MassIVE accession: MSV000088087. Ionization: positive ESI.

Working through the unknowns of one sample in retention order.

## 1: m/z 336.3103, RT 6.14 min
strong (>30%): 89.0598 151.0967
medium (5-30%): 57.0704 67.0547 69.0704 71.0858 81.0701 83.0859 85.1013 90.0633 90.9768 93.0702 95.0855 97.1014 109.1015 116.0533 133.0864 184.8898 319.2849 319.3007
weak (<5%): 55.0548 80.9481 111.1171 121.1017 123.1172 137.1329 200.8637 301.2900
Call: Likely Triethylene Glycol Monododecyl Ether, CCCCCCCCCCCCOCCOCCOCCO or a close isomer (C18H38O4, [M+NH4]+). Likely class: Organooxygen compounds. (p = 0.76).
Fragment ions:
319.2849: C18H39O4+
151.0967: C6H15O4+
137.1329: C10H17+
123.1172: C9H15+
121.1017: C9H13+
111.1171: C8H15+
109.1015: C8H13+
97.1014: C7H13+
95.0855: C7H11+
93.0702: C7H9+
85.1013: C6H13+
83.0859: C6H11+
81.0701: C6H9+
71.0858: C5H11+
69.0704: C5H9+
67.0547: C5H7+
57.0704: C4H9+
55.0548: C4H7+
Structure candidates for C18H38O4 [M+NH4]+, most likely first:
Triethylene Glycol Monododecyl Ether, CCCCCCCCCCCCOCCOCCOCCO, p=76%
2-[2-[2-(10-methylundecoxy)ethoxy]ethoxy]ethanol, CC(C)CCCCCCCCCOCCOCCOCCO, p=3%
none of these, p=21%

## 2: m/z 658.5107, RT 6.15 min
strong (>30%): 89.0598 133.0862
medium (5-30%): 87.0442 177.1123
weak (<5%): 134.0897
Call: Likely formula C33H68O11 ([M+NH4]+, ion C33H72NO11+). Likely class: Organooxygen compounds. (p = 0.78).
Fragment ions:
177.1123: C8H17O4+
133.0862: C6H13O3+
89.0598: C4H9O2+
87.0442: C4H7O2+
Structure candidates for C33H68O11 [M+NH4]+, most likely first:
C13-Alcohol-10-ethoxylate, CCCCCCCCCCCCCOCCOCCOCCOCCOCCOCCOCCOCCOCCOCCO, p=23%
CCCCCCCCCCCC(C)OCCOCCOCCOCCOCCOCCOCCOCCOCCOCCO, p=20%
CC(C)CCCCCCCCCCOCCOCCOCCOCCOCCOCCOCCOCCOCCOCCO, p=5%
none of these, p=52%

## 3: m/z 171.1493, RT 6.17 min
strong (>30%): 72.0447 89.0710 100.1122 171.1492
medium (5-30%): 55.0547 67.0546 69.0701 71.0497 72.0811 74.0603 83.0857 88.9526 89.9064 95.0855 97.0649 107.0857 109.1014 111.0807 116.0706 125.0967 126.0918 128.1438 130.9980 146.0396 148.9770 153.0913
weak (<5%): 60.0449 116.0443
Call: Likely formula C9H18N2O ([M+H]+, ion C9H19N2O+). (p = 0.88).
Fragment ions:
171.1492: precursor
128.1438: C8H18N+
126.0918: C7H12NO+
125.0967: C8H13O+
111.0807: C7H11O+
109.1014: C8H13+
107.0857: C8H11+
100.1122: C6H14N+
97.0649: C6H9O+
95.0855: C7H11+
89.0710: C3H9N2O+
83.0857: C6H11+
74.0603: C3H8NO+
72.0811: C4H10N+
72.0447: C3H6NO+
71.0497: C4H7O+
69.0701: C5H9+
67.0546: C5H7+
60.0449: C2H6NO+
55.0547: C4H7+
Structure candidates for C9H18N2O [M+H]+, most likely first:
3-amino-N-cyclohexylpropanamide, NCCC(=O)NC1CCCCC1, p=4%
1-Cyclohexyl-3-ethylurea, CCNC(=O)NC1CCCCC1, p=4%
2-amino-N-cyclohexylpropanamide, CC(N)C(=O)NC1CCCCC1, p=3%
none of these, p=89%

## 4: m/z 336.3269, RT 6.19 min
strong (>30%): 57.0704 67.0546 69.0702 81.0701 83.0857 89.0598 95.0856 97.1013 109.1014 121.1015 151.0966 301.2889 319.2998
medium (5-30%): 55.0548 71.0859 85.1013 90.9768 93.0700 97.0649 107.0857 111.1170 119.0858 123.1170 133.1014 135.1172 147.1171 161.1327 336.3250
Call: Best ion formula, uncertain: C22H42NO+. (p = 0.87).
Fragment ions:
336.3250: precursor
319.2998: C22H39O+
301.2889: C22H37+
161.1327: C12H17+
147.1171: C11H15+
135.1172: C10H15+
133.1014: C10H13+
123.1170: C9H15+
121.1015: C9H13+
119.0858: C9H11+
111.1170: C8H15+
109.1014: C8H13+
107.0857: C8H11+
97.1013: C7H13+
97.0649: C6H9O+
95.0856: C7H11+
93.0700: C7H9+
85.1013: C6H13+
83.0857: C6H11+
81.0701: C6H9+
71.0859: C5H11+
69.0702: C5H9+
67.0546: C5H7+
57.0704: C4H9+
55.0548: C4H7+

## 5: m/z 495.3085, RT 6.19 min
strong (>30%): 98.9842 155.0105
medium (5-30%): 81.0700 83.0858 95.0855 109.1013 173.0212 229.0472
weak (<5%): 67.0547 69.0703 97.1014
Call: Likely formula C24H47O8P ([M+H]+, ion C24H48O8P+). Likely class: Glycerophospholipids. (p = 0.99).
Fragment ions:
229.0472: C6H14O7P+
173.0212: C3H10O6P+
155.0105: C3H8O5P+
109.1013: C8H13+
98.9842: H4O4P+
97.1014: C7H13+
95.0855: C7H11+
83.0858: C6H11+
81.0700: C6H9+
69.0703: C5H9+
67.0547: C5H7+

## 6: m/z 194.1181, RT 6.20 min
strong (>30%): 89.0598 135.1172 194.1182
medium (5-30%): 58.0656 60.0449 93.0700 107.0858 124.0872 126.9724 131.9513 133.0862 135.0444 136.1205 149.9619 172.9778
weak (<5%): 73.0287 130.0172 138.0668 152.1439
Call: Best ion formula, uncertain: C11H16NO2+. (p = 0.80).
Fragment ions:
194.1182: precursor
135.1172: C10H15+
135.0444: C8H7O2+
107.0858: C8H11+
93.0700: C7H9+
73.0287: C3H5O2+
60.0449: C2H6NO+
58.0656: C3H8N+

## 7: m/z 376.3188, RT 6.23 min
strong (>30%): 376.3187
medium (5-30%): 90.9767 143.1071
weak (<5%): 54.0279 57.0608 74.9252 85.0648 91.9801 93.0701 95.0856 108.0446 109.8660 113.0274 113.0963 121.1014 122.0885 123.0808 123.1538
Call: Small ions: 143.1071 C8H15O2+, 123.0808 C8H11O+, 121.1014 C9H13+, 113.0963 C7H13O+, 108.0446 C6H6NO+, 95.0856 C7H11+, 93.0701 C7H9+, 85.0648 C5H9O+. No formula scored well. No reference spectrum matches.

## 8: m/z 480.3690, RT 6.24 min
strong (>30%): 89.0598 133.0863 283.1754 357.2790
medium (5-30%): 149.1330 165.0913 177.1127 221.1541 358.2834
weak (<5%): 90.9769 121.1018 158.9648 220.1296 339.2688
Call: Best ion formula, uncertain: C28H50NO5+. (p = 0.77).
Fragment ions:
221.1541: C14H21O2+
165.0913: C10H13O2+
149.1330: C11H17+
121.1018: C9H13+
Structure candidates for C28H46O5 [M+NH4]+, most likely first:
CC(CCC(=O)OCC=CCO)C1CCC2C3CC(O)C4CC(O)CCC4(C)C3CCC12C, p=24%
CC(CCC(=O)OCC=CCO)C1CCC2C3C(O)CC4CC(O)CCC4(C)C3CCC12C, p=13%
CC(CCC(=O)OCC=CCO)C1CCC2C3CCC4CC(O)CCC4(C)C3CC(O)C12C, p=7%
none of these, p=56%

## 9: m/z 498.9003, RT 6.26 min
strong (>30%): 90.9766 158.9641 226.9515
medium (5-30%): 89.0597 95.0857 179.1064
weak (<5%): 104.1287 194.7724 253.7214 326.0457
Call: Likely salt cluster ion: C7H3O10F6Na6+. (p = 0.96)

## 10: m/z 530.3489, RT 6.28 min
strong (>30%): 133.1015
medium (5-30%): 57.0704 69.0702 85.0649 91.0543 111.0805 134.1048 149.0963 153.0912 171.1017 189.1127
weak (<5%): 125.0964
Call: Likely formula C31H44O6 ([M+NH4]+, ion C31H48NO6+). Likely class: Benzene and substituted derivatives. (p = 0.87).
Fragment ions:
189.1127: C9H17O4+
171.1017: C9H15O3+
153.0912: C9H13O2+
149.0963: C10H13O+
133.1015: C10H13+
125.0964: C8H13O+
111.0805: C7H11O+
91.0543: C7H7+
85.0649: C5H9O+
69.0702: C5H9+
57.0704: C4H9+

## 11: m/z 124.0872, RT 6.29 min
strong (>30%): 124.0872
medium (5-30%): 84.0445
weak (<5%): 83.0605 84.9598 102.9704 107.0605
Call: Best ion formula, uncertain: C6H10N3+.

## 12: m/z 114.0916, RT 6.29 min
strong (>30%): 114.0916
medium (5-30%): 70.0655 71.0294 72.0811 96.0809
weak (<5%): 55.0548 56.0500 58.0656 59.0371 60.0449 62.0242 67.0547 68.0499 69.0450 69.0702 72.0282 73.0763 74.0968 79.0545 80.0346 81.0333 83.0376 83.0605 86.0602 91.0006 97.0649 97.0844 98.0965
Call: The ion is C6H12NO+. (p = 1.00).
Fragment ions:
114.0916: precursor
97.0649: C6H9O+
96.0809: C6H10N+
86.0602: C4H8NO+
79.0545: C6H7+
72.0811: C4H10N+
70.0655: C4H8N+
69.0702: C5H9+
68.0499: C4H6N+
67.0547: C5H7+
60.0449: C2H6NO+
58.0656: C3H8N+
56.0500: C3H6N+
55.0548: C4H7+

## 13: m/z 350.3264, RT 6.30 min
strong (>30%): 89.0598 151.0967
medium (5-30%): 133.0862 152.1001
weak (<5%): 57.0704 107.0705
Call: Tentatively 2-[2-(2-tridecoxyethoxy)ethoxy]ethanol, CCCCCCCCCCCCCOCCOCCOCCO or a related isomer (C19H40O4, [M+NH4]+). Likely class: Organooxygen compounds. (p = 0.50).
Fragment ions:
151.0967: C6H15O4+
107.0705: C4H11O3+
57.0704: C4H9+
Structure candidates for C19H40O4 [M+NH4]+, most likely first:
2-[2-(2-tridecoxyethoxy)ethoxy]ethanol, CCCCCCCCCCCCCOCCOCCOCCO, p=50%
2-[2-(2-tridecan-2-yloxyethoxy)ethoxy]ethanol, CCCCCCCCCCCC(C)OCCOCCOCCO, p=9%
none of these, p=41%

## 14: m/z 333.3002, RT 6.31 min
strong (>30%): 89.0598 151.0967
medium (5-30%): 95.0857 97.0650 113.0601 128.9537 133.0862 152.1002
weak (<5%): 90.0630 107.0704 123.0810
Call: Tentatively 2-[2-(2-tridecoxyethoxy)ethoxy]ethanol, CCCCCCCCCCCCCOCCOCCOCCO or a related isomer (C19H40O4, [M+H]+). Likely class: Organooxygen compounds. (p = 0.69).
Fragment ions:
151.0967: C6H15O4+
123.0810: C8H11O+
113.0601: C6H9O2+
107.0704: C4H11O3+
97.0650: C6H9O+
95.0857: C7H11+
Structure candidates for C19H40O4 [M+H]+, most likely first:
2-[2-(2-tridecoxyethoxy)ethoxy]ethanol, CCCCCCCCCCCCCOCCOCCOCCO, p=69%
none of these, p=31%

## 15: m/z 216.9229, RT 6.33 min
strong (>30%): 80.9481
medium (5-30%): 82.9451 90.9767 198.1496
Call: Likely salt cluster ion: C2O2ClF3Na3+. (p = 0.97)

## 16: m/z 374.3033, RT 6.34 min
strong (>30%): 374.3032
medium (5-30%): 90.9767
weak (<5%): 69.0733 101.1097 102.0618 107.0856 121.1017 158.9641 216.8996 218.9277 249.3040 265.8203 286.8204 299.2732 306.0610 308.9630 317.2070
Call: The ion is C22H41NNaO2+. Another ion of the same compound would help confirm this.

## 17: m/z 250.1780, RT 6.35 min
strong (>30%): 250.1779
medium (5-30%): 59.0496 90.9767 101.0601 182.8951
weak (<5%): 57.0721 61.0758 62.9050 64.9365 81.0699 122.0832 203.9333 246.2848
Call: The ion is C13H25NNaO2+. Another ion of the same compound would help confirm this.

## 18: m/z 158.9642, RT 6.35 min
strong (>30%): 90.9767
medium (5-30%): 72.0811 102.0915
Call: No formula scored well. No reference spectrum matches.

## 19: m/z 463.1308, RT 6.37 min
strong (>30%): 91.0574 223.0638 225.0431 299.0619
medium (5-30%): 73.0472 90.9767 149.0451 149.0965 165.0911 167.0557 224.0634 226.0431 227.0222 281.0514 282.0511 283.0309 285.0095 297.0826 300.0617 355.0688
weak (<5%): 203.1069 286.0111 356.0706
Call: Small ions: 149.0965 C10H13O+. No formula scored well. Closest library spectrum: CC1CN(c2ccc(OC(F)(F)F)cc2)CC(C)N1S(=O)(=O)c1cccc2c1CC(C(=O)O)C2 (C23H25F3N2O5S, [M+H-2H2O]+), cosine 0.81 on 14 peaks; too weak to name it.
